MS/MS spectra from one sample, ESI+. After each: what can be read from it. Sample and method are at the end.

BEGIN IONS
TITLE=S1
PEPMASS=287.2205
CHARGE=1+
69.070 100 C5H9+
88.076 8
91.055 9 C7H7+ (C9H24O4 lost)
98.984 16
107.049 29 C7H7O+ (C9H24O3 lost)
111.117 98 C8H15+ (C8H16O4 lost)
119.085 84 C9H11+ (C7H20O4 lost)
135.080 29 C9H11O+ (C7H20O3 lost)
148.075 61
243.020 8
END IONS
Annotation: Likely 2,2,4-Trimethyl-1,3-pentadienol diisobutyrate, CC(C)C(=O)OCC(C)(C)C(OC(=O)C(C)C)C(C)C (C16H30O4, [M+H]+). Likely class: Carboxylic acids and derivatives. (p = 0.81). RT 157 s.
Chance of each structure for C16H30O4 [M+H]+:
2,2,4-Trimethyl-1,3-pentadienol diisobutyrate, CC(C)C(=O)OCC(C)(C)C(OC(=O)C(C)C)C(C)C: 81%
other: 19%

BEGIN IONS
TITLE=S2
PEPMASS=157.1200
69.070 56 C5H9+ (C4H8O2 lost)
81.070 19 C6H9+ (C3H8O2 lost)
93.070 25 C7H9+ (C2H8O2 lost)
97.065 29 C6H9O+ (C3H8O lost)
106.992 22
111.044 100
111.968 23
121.101 24 C9H13+ (2 H2O lost)
139.075 24
139.111 24 C9H15O+ (H2O lost)
END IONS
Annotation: Ion formula C9H17O2+; adduct and structure open. (p = 0.92). RT 153 s.

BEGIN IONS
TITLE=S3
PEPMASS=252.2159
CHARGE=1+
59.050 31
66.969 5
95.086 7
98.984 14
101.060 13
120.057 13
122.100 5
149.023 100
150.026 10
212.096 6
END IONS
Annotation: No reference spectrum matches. No confident formula. RT 156 s.

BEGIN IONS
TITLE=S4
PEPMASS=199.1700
55.055 7 C4H7+ (C8H16O2 lost)
69.034 14 C4H5O+ (C8H18O lost)
69.070 100 C5H9+ (C7H14O2 lost)
74.097 15
83.086 8 C6H11+ (C6H12O2 lost)
98.984 13
111.117 62 C8H15+ (C4H8O2 lost)
127.015 7
129.054 6
147.065 8
END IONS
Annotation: Ion C12H23O2+, likely [M+H]+ of C12H22O2; structure open. (p = 0.79). RT 157 s.

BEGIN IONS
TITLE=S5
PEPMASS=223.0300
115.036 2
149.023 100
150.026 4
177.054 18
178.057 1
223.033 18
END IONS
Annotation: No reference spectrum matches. Tentative formulas, best first: C8H12KN2OS+, score 0.11. RT 156 s.

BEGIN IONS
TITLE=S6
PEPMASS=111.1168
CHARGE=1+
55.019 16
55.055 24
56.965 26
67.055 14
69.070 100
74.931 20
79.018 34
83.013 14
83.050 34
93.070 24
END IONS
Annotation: Tentative composition C8H15+. RT 157 s.

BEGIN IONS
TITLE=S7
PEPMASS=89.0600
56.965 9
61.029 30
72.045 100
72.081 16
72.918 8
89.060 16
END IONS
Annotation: Ion formula C4H9O2+; adduct and structure open. A better scan would help confirm this. Some main peaks are unassigned, so the spectrum may be mixed. RT 153 s.

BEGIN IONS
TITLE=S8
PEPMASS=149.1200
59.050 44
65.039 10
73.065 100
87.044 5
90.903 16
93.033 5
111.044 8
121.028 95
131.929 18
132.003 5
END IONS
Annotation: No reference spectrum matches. No confident formula. RT 157 s.

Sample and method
Listed for the study as a whole: Bacteria, Fungi
Acquired on: Q Exactive Plus
Material: building material coupon swab
Setting: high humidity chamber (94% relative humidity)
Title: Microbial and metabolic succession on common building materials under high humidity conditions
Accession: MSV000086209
